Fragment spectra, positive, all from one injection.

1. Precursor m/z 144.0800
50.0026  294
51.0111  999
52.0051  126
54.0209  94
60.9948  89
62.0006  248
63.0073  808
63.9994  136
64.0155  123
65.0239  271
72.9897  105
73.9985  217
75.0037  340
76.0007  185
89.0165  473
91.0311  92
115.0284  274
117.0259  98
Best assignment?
The ion is C10H10N+. This scan alone may not settle the call. Much of the strong signal is not assigned to this ion. RT 88 s.

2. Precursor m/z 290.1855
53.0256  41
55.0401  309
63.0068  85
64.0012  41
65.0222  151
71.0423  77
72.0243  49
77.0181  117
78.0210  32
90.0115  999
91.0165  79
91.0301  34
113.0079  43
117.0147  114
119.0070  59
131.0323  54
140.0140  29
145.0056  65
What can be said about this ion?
Tentative formulas, best first: C14H29NO3P+ 0.16. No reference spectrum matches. RT 89 s.

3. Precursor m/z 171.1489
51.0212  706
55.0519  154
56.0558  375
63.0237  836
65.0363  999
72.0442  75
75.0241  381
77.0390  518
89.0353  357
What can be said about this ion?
Ion C9H19N2O+, likely [M+H]+ of C9H18N2O; structure open. This scan alone may not settle the call. Estimated probability 0.87. RT 92 s.
Structure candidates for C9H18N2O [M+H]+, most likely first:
  O=NN1CCCCCCCCC1 (in silico), p=6%
  1-Cyclohexyl-3-ethylurea, CCNC(=O)NC1CCCCC1, p=4%
  3-Cyclohexyl-1,1-dimethylurea, CN(C)C(=O)NC1CCCCC1, p=4%
  other, p=86%

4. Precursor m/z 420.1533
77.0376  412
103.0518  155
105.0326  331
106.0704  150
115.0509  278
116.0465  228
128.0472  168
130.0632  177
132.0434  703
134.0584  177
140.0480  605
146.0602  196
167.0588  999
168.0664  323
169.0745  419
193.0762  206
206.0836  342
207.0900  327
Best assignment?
Tentative formulas, best first: C23H22N3O5+ 0.30. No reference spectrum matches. RT 92 s.

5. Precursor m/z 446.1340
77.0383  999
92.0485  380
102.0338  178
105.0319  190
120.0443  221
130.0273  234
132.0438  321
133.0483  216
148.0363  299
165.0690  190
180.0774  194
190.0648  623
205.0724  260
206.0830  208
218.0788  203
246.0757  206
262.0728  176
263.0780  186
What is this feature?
Fragments with one fitting formula: 102.0338 C7H4N+. No formula scored well. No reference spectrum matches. RT 94 s.

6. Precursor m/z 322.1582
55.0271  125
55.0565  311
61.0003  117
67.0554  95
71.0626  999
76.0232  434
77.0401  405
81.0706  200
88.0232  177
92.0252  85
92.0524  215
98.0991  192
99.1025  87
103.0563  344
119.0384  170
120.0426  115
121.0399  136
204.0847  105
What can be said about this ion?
Fragments with one fitting formula: 81.0706 C6H9+, 67.0554 C5H7+. No formula scored well. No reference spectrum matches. RT 96 s.

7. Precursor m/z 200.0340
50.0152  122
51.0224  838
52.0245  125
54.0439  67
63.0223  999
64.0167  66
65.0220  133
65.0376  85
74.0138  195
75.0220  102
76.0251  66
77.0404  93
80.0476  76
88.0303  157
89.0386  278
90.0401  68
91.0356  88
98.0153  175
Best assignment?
Main product ions: 64.0167 C4H2N+, 63.0223 C5H3+. Best ion formula, uncertain: C11H6NO3+. Estimated probability 0.77. RT 97 s.

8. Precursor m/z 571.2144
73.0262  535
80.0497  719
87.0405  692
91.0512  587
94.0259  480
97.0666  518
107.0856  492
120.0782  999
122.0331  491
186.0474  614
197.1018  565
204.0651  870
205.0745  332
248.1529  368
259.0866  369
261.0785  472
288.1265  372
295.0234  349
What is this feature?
Fragments with one fitting formula: 107.0856 C8H11+, 80.0497 C5H6N+. No formula scored well. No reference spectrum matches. RT 97 s.

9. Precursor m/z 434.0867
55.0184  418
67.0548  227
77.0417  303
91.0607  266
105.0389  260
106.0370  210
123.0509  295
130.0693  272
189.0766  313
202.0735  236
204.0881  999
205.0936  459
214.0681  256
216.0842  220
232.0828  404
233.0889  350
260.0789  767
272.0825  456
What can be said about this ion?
Fragments with one fitting formula: 67.0548 C5H7+, 55.0184 C3H3O+. No formula scored well. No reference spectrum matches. RT 98 s.

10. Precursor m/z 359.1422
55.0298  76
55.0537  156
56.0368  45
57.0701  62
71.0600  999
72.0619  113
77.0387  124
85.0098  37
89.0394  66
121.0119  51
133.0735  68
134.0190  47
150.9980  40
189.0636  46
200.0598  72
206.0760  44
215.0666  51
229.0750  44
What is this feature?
Fragments with one fitting formula: 77.0387 C6H5+, 71.0600 C3H7N2+, 57.0701 C4H9+, 55.0537 C4H7+, 55.0298 C2H3N2+. No formula scored well. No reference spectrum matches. RT 99 s.

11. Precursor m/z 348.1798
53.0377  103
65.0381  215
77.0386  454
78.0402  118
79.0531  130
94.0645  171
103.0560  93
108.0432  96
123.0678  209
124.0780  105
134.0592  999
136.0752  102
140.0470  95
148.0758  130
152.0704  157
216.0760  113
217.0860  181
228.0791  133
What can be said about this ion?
Best ion formula, uncertain: C19H26NO5+. This scan alone may not settle the call. Estimated probability 0.80. RT 99 s.

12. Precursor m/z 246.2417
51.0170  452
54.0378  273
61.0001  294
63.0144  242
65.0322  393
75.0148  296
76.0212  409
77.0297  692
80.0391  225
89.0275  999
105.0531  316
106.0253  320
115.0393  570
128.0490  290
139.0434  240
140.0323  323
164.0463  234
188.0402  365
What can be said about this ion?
Best ion formula, uncertain: C14H32NO2+. Much of the strong signal is not assigned to this ion. RT 100 s.

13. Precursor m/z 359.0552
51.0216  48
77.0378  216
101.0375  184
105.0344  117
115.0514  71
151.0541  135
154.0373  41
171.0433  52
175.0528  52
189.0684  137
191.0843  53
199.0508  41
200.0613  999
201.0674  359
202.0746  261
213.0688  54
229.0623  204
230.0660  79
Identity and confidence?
Tentative formulas, best first: C13H15N2O8S+ 0.17. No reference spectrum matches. RT 103 s.

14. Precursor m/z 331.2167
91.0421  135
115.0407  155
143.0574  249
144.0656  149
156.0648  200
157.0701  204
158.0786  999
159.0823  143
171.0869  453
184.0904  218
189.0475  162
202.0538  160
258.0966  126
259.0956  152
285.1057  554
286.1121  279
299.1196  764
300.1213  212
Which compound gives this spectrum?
Best ion formula, uncertain: C23H27N2+. This scan alone may not settle the call. Much of the strong signal is not assigned to this ion. RT 103 s.

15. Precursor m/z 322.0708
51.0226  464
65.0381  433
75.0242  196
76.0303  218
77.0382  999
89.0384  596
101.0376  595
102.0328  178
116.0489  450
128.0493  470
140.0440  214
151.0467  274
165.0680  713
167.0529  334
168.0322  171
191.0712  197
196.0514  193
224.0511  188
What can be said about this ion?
Best ion formula, uncertain: C18H12NO5+. Estimated probability 0.56. RT 105 s.

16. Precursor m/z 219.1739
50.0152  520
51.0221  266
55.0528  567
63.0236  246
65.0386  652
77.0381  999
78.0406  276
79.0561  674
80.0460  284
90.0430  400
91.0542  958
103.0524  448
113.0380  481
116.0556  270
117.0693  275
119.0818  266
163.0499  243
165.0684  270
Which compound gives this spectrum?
Main product ions: 117.0693 C9H9+, 103.0524 C8H7+, 91.0542 C7H7+, 77.0381 C6H5+, 65.0386 C5H5+, 55.0528 C4H7+. Best ion formula, uncertain: C15H23O+. RT 106 s.

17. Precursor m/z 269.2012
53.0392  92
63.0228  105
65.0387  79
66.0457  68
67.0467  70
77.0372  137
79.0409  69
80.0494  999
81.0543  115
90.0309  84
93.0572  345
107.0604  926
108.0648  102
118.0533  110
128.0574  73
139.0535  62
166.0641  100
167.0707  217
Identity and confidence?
Assigned ions: 107.0604 C6H7N2+, 80.0494 C5H6N+. Likely 6PPD, CC(C)CC(C)Nc1ccc(Nc2ccccc2)cc1 (C18H24N2, [M+H]+). Class: Organonitrogen compounds. Estimated probability 0.88. RT 107 s.
Structure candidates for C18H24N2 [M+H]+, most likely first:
  6PPD, CC(C)CC(C)Nc1ccc(Nc2ccccc2)cc1, p=88%
  4-N-hexan-2-yl-1-N-phenylbenzene-1,4-diamine, CCCCC(C)Nc1ccc(Nc2ccccc2)cc1, p=4%
  other, p=8%

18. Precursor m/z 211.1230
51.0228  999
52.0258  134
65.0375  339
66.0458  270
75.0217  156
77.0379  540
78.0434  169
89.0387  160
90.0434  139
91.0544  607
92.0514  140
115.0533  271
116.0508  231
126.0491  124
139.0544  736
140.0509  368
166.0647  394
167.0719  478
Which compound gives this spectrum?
Losses from the precursor: C2H7N to 166.0647. Main product ions: 166.0647 C12H8N+, 139.0544 C11H7+, 91.0544 C7H7+, 77.0379 C6H5+, 65.0375 C5H5+, 51.0228 C4H3+. Ion C14H15N2+, likely [M+H]+ of C14H14N2; structure open. Estimated probability 0.88. RT 108 s.
Structure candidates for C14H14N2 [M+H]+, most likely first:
  N,N-diphenylaziridin-1-amine, c1ccc(N(c2ccccc2)N2CC2)cc1, p=7%
  2-ethenyl-1,1-diphenylhydrazine, C=CNN(c1ccccc1)c1ccccc1, p=5%
  other, p=88%

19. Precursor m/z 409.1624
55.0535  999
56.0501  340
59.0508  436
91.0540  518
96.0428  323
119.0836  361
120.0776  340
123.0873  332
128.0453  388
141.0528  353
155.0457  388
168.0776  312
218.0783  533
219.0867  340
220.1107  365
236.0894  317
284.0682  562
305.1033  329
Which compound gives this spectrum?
Fragments with one fitting formula: 56.0501 C3H6N+, 55.0535 C4H7+. No formula scored well. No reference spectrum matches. RT 111 s.

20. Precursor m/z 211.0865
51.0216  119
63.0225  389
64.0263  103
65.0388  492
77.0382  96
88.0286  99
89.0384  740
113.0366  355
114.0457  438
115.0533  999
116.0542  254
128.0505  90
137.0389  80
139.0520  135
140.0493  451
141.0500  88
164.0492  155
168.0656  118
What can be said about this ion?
Fragment formulas: 115.0533 C9H7+, 89.0384 C7H5+. Ion C13H11N2O+, likely [M+H]+ of C13H10N2O; structure open. Estimated probability 0.86. RT 114 s.

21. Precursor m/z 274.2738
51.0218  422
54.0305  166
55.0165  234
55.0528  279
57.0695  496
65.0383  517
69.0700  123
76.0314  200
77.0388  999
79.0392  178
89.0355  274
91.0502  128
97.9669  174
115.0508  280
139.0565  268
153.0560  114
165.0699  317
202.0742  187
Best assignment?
Fragments: 65.0383 C5H5+, 57.0695 C4H9+, 55.0528 C4H7+, 51.0218 C4H3+. Best ion formula, uncertain: C16H36NO2+. RT 114 s.

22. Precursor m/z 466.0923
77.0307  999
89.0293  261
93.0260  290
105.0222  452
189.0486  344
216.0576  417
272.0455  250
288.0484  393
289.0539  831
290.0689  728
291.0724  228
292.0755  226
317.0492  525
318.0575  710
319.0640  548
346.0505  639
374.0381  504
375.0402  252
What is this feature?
Tentative formulas, best first: C16H24N3O9S2+ 0.16. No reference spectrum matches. RT 115 s.

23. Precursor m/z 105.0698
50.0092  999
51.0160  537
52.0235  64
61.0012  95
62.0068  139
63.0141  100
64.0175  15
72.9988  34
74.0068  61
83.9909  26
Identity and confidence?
The ion is C8H9+. Much of the strong signal is not assigned to this ion. RT 116 s.

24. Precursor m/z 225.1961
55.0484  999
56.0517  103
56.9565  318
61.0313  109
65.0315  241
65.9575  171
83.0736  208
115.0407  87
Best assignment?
Best ion formula, uncertain: C13H25N2O+. This scan alone may not settle the call. Much of the strong signal is not assigned to this ion. RT 119 s.

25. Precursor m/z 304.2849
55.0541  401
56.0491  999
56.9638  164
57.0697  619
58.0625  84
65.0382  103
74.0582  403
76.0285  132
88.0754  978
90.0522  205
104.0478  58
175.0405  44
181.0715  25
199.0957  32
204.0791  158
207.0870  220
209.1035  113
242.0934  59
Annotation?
Main product ions: 88.0754 C4H10NO+, 74.0582 C3H8NO+, 65.0382 C5H5+, 57.0697 C4H9+, 56.0491 C3H6N+, 55.0541 C4H7+. Ion C17H38NO3+, likely [M+H]+ of C17H37NO3; structure open. Estimated probability 0.74. RT 123 s.
Structure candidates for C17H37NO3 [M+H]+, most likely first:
  N,N-bis(2-hydroxyethyl)tridecan-1-amine oxide, CCCCCCCCCCCCC[N+]([O-])(CCO)CCO, p=12%
  CCCCCCCCCCCC[N+]([O-])(CCO)CCCO (in silico), p=3%
  other, p=85%

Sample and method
Species: Antarctic bacteria
Mass spectrometer: Agilent QTOF
This injection: medium: YES
Project: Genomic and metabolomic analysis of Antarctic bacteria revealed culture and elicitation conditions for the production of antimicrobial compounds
